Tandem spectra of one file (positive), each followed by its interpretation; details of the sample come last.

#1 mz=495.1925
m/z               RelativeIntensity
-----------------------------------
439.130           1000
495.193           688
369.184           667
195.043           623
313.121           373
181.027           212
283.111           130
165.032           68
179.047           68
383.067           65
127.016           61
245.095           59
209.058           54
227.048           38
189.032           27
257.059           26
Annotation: Neutral losses: C4H8 to 439.130. Formula candidates: C21H37O9P2+ (100% of fragment height). The first would be C21H36O9P2 as [M+H]+. If C21H37O9P2+: peaks explained: 439.130 C17H29O9P2+, 383.067 C13H21O9P2+, 369.184 C19H30O5P+, 313.121 C15H22O5P+, 283.111 C14H20O4P+, 245.095 C11H18O4P+, 209.058 C7H14O5P+, 195.043 C6H12O5P+, 181.027 C5H10O5P+, 179.047 C6H12O4P+, 165.032 C5H10O4P+, 127.016 C2H8O4P+. RT = 4.5 min

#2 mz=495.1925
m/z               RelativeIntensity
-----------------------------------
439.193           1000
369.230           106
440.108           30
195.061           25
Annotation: Formula candidates: C22H31N4O7S+ (90% of fragment height). RT = 4.6 min

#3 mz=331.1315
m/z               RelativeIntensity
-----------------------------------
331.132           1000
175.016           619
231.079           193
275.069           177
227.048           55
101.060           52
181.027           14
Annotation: Ion formula probably C15H24O6P+. RT = 4.6 min.
Fragment ions: 101.060: C5H9O2+; 175.016: C6H8O4P+; 227.048: C10H12O4P+; 231.079: C10H16O4P+; 275.069: C11H16O6P+; 331.132: precursor
Possible structures for C15H23O6P [M+H]+ (probability): CCCCOP(=O)(OCC1(CO)COC1)Oc1ccccc1 (in silico) 15%; none of these 85%

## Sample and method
Acquired on: LTQ Velos ETD
Preparation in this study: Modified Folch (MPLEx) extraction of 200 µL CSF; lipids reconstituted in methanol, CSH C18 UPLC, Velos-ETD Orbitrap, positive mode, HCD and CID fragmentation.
Run type: pooled QC
Method: lipidomics LC-MS/MS positive mode
Dataset: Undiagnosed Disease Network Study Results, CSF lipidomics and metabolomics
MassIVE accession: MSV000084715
